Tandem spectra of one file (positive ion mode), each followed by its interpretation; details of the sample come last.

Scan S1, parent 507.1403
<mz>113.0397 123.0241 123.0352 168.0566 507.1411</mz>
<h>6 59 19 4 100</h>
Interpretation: Best ion formula, uncertain: C32H21F2O4+. Likely class: Benzene and substituted derivatives. Retention time: 19.3 min.

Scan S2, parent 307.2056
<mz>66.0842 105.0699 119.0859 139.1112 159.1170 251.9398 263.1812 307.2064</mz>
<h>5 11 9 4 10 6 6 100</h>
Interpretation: Best ion formula, uncertain: C22H27O+. Retention time: 19.4 min.
Assigned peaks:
105.0699 = C8H9+
119.0859 = C9H11+
139.1112 = C9H15O+
159.1170 = C12H15+
307.2064 = precursor
Ranked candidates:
Etonogestrel, C#CC1(O)CCC2C3CCC4=CC(=O)CCC4C3C(=C)CC21CC as [M+H-H2O]+ 0.30
C#CC1CCC2C3C=C(C)C4=CC(=O)C=CC4(C)C3CCC12C as [M+H]+ 0.08
other 0.62

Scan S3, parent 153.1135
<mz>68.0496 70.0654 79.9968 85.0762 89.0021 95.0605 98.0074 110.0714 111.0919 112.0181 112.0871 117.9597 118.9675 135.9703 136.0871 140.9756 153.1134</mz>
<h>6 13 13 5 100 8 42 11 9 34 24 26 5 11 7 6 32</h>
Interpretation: Best ion formula, uncertain: C7H13N4+. Some main peaks are unassigned, so the spectrum may be mixed. Retention time: 19.6 min.

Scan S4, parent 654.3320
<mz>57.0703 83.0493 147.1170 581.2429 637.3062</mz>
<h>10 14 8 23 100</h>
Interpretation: [M+NH4]+ of C33H50O8P2; best candidate, uncertain: CC(C)(C)c1ccc(OP2(=O)OCC3(CO2)COP(=O)(Oc2ccc(C(C)(C)C)cc2C(C)(C)C)OC3)c(C(C)(C)C)c1. Retention time: 19.5 min.
Assigned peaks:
57.0703 = C4H9+
83.0493 = C5H7O+
147.1170 = C11H15+
581.2429 = C29H43O8P2+
637.3062 = C33H51O8P2+
Ranked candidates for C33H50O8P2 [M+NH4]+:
CC(C)(C)c1ccc(OP2(=O)OCC3(CO2)COP(=O)(Oc2ccc(C(C)(C)C)cc2C(C)(C)C)OC3)c(C(C)(C)C)c1 0.60
other 0.40

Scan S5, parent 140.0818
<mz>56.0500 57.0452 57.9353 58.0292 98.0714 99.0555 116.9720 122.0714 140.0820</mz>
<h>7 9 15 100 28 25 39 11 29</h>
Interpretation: Ion C6H10N3O+, likely [M+H]+ of C6H9N3O; structure open. Retention time: 19.4 min.
Assigned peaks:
56.0500 = C3H6N+
57.0452 = C2H5N2+
58.0292 = C2H4NO+
98.0714 = C4H8N3+
99.0555 = C4H7N2O+
122.0714 = C6H8N3+
140.0820 = precursor
Ranked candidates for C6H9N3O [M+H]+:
2-methoxy-4,6-dimethyl-1,3,5-triazine, COc1nc(C)nc(C)n1 0.15
other 0.85

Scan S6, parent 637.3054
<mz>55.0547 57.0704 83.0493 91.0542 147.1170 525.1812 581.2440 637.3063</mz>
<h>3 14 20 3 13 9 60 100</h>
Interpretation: Best ion formula, uncertain: C33H51O8P2+. This ion alone may not settle the call. Retention time: 19.5 min.
Assigned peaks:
55.0547 = C4H7+
57.0704 = C4H9+
83.0493 = C5H7O+
91.0542 = C7H7+
147.1170 = C11H15+
525.1812 = C25H35O8P2+
581.2440 = C29H43O8P2+
637.3063 = precursor

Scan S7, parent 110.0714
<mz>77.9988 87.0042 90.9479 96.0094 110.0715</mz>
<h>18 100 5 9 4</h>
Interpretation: Best ion formula, uncertain: C5H8N3+. A better scan would help confirm this. Some main peaks are unassigned, so the spectrum may be mixed. Retention time: 19.5 min.

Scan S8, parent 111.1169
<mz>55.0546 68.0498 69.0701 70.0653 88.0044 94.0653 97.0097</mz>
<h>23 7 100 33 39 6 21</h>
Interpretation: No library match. No formula scored well. Losses from the precursor: C3H6 to 69.0701, C4H8 to 55.0546. Low-mass fragments fit 69.0701 C5H9+, 55.0546 C4H7+. Retention time: 19.4 min.

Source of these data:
Species: Camellia sinensis
Acquired on: Thermo Q-Exactive Focus
Study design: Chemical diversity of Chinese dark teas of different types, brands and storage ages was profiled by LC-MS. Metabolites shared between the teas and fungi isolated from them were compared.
This injection: time: 6 years storage; factory: Yunnan Menghai Tea Factory; treatment: Pu-erh tea; material: dark tea leaves
Project: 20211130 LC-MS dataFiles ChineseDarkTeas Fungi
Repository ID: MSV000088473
